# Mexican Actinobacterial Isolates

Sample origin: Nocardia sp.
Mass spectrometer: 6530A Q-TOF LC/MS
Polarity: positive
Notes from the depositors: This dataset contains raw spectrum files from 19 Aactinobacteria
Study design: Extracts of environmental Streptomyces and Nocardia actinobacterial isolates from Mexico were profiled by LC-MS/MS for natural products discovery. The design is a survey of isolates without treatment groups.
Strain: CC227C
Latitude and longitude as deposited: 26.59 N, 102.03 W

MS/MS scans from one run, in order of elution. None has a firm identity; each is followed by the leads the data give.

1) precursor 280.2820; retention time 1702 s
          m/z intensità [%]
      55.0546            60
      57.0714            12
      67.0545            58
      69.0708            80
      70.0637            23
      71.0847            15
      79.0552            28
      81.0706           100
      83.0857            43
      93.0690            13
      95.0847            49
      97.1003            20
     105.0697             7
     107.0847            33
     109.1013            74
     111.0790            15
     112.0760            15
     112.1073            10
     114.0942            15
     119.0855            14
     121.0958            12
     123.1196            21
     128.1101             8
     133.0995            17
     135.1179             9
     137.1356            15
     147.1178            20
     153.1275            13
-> Small ions: 79.0552 C6H7+, 71.0847 C5H11+, 70.0637 C4H8N+, 69.0708 C5H9+, 55.0546 C4H7+.

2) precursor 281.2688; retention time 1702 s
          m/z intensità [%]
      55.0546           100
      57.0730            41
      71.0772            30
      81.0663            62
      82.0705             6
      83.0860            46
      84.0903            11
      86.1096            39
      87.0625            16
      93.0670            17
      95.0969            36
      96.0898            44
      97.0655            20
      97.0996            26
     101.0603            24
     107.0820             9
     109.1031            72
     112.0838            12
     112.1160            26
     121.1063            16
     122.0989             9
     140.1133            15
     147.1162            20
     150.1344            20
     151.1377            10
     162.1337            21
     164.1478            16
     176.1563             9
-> Tentative composition C18H34NO+. What was isolated is the M+1 isotope of that ion.

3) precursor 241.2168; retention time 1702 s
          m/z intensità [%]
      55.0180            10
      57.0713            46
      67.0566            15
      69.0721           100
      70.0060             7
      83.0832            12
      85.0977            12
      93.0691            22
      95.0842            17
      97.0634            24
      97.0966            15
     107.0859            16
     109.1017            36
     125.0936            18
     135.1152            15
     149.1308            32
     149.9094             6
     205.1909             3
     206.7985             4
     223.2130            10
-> C15H29O2+; most likely C15H28O2 as [M+H]+. No structure assigned. Some main peaks are unassigned, so the spectrum may be mixed.

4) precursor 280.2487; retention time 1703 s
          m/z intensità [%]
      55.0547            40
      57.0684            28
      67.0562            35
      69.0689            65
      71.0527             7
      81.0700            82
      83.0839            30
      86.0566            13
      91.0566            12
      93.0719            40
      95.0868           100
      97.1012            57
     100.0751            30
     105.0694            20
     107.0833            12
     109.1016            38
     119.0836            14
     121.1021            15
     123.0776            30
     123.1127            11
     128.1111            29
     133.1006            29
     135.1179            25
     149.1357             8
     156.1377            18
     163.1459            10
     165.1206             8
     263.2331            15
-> Small ions: 69.0689 C5H9+, 57.0684 C4H9+, 55.0547 C4H7+.

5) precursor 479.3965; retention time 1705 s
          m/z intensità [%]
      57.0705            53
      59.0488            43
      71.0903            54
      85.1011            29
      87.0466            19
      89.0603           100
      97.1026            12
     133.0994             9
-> Tentatively 3,6,9,12,15,18-Hexaoxadotriacontan-1-ol, CCCCCCCCCCCCCCOCCOCCOCCOCCOCCOCCO or a related isomer (C26H54O7, [M+H]+). Likely class: Organooxygen compounds.
Chance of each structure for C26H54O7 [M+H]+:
0.63 3,6,9,12,15,18-Hexaoxadotriacontan-1-ol, CCCCCCCCCCCCCCOCCOCCOCCOCCOCCOCCO
0.37 other

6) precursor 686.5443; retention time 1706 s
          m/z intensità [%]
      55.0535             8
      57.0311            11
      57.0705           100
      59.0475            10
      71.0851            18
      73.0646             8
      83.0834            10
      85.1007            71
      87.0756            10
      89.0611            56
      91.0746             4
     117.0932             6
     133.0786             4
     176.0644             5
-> Tentative composition C35H76NO11+. Likely class: Organooxygen compounds.
Chance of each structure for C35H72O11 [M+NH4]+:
0.23 CCCCCCCCCCCCCCCOCCOCCOCCOCCOCCOCCOCCOCCOCCOCCO
0.06 CCCCCCCCCCCCCOCCOCCOCCOCCOCCOCCOCCOCCOCCOCCOCC
0.03 CCCCCCCCCCCCOCC(C)OCC(C)OCC(C)OCCOCCOCCOCCOCCOCCOCCO
0.68 other

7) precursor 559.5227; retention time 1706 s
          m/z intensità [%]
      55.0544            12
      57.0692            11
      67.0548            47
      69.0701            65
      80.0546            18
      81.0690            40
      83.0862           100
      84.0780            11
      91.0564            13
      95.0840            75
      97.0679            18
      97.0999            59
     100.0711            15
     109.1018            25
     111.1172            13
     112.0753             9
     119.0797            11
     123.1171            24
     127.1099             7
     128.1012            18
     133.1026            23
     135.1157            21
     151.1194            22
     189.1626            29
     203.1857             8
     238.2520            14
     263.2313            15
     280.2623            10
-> A weak lead: FA 18:2 amide, C18H33NO, [2M+H]+. This ion alone may not settle the call.

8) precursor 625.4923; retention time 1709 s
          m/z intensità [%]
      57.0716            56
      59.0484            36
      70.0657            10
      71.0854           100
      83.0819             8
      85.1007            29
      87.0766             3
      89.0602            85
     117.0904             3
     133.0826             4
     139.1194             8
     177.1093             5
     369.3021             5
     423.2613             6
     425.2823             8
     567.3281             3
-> Small ions: 89.0602 C4H9O2+, 85.1007 C6H13+, 71.0854 C5H11+, 59.0484 C3H7O+, 57.0716 C4H9+.

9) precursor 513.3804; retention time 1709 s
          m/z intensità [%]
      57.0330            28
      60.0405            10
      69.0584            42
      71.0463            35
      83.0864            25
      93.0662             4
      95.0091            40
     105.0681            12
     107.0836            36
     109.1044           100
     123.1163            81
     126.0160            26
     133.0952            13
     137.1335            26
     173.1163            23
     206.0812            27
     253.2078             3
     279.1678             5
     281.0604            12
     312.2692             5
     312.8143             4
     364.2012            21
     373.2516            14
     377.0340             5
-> Small ions: 137.1335 C10H17+, 133.0952 C5H13N2O2+, 83.0864 C6H11+, 57.0330 C3H5O+.

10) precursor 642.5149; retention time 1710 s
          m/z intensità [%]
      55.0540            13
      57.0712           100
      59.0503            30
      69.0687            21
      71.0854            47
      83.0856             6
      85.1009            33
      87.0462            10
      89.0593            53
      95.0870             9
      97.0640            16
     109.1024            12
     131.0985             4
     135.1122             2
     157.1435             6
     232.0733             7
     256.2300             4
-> C33H72NO10+; most likely C33H68O10 as [M+NH4]+. No structure assigned. Likely class: Organooxygen compounds.
Chance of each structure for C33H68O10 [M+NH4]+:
0.15 CCCCCCCCCCCCOCC(C)OCC(C)OCC(C)OCCOCCOCCOCCOCCOCCO
0.06 CCCCCCCCCCCCCOCC(C)OCC(C)OCCOCCOCCOCCOCCOCCOCCO
0.79 other

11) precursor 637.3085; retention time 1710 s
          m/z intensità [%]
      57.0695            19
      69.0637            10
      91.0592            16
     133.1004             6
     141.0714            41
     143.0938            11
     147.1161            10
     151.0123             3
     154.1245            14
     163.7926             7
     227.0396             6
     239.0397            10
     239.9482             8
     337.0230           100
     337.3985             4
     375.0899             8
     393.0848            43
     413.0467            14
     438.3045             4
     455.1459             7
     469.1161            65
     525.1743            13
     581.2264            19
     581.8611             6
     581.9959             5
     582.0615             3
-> Tentatively Neomycin, NCC1OC(OC2C(CO)OC(OC3C(O)C(N)CC(N)C3OC3OC(CN)C(O)C(O)C3N)C2O)C(N)C(O)C1O or a related isomer (C23H46N6O13, [M+Na]+). A better scan would help confirm this.
Chance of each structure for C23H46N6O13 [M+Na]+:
0.33 Neomycin, NCC1OC(OC2C(CO)OC(OC3C(O)C(N)CC(N)C3OC3OC(CN)C(O)C(O)C3N)C2O)C(N)C(O)C1O
0.67 other

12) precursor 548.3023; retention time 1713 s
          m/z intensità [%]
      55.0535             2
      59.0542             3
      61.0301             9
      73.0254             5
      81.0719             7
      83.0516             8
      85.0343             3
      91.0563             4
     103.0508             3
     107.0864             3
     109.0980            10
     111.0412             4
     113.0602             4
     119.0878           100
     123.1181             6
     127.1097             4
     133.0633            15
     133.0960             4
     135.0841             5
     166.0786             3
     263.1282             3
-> Small ions: 123.1181 C9H15+, 61.0301 C2H5O2+. Formula candidates: C28H47NNaO6S+ (75% of fragment height).

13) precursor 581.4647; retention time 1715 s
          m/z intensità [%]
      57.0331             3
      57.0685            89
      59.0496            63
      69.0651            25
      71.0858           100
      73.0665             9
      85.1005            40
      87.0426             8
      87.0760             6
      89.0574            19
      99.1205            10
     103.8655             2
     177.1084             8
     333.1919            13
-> Tentative composition C31H65O9+.
Chance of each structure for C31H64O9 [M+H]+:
0.15 CCCCCCCCCCCCOCC(C)OCC(C)OCC(C)OCCOCCOCCOCCOCCO
0.04 CCCCCCCCCCCCCOCC(C)OCC(C)OCCOCCOCCOCCOCCOCCO
0.04 CCCCCCCCCCCCCCCOCCOCCOCCOCCOCCOCCOCCOCCO
0.77 other

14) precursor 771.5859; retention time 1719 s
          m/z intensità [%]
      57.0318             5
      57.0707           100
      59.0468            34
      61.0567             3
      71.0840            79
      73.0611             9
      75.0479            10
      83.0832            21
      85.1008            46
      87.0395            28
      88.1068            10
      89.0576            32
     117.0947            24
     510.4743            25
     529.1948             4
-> Small ions: 85.1008 C6H13+, 71.0840 C5H11+, 57.0707 C4H9+.

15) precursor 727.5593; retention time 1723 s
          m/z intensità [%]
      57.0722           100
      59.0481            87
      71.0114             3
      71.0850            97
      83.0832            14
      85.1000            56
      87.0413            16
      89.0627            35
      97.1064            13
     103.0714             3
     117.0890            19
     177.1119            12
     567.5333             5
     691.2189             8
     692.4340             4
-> Tentative composition C38H79O12+. This ion alone may not settle the call.

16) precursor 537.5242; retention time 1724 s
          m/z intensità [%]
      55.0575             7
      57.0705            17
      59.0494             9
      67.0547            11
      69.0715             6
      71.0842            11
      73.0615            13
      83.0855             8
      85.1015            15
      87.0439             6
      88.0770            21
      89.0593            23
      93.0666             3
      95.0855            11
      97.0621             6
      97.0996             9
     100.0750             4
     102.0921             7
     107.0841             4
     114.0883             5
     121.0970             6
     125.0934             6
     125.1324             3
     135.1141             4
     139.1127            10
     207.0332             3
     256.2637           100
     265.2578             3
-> Small ions: 89.0593 C4H9O2+, 88.0770 C4H10NO+, 85.1015 C6H13+, 71.0842 C5H11+, 57.0705 C4H9+.

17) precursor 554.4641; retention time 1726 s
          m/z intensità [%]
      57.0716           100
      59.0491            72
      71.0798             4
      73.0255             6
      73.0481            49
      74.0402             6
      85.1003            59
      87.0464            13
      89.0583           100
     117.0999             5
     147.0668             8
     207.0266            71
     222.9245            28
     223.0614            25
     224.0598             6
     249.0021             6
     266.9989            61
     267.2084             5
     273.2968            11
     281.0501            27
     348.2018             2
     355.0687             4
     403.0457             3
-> Small ions: 89.0583 C4H9O2+, 85.1003 C6H13+, 59.0491 C3H7O+, 57.0716 C4H9+.

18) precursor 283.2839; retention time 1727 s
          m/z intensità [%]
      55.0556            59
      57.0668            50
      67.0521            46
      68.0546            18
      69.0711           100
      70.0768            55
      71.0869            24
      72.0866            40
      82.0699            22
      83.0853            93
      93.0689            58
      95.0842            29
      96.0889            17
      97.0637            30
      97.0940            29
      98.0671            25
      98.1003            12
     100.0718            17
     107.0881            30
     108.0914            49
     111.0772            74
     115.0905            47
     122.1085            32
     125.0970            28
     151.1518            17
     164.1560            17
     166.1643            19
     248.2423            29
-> Tentative composition C18H36NO+. What was isolated is the M+1 isotope of that ion.

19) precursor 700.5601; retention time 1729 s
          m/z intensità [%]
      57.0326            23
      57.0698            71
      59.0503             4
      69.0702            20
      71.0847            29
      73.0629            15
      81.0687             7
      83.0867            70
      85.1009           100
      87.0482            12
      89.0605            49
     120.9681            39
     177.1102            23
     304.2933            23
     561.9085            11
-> [M+NH4]+ of C36H74O11; probably CCCCCCCCCCCCCCCCOCCOCCOCCOCCOCCOCCOCCOCCOCCOCCO or a near isomer.
Chance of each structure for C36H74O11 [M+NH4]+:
0.70 CCCCCCCCCCCCCCCCOCCOCCOCCOCCOCCOCCOCCOCCOCCOCCO
0.30 other
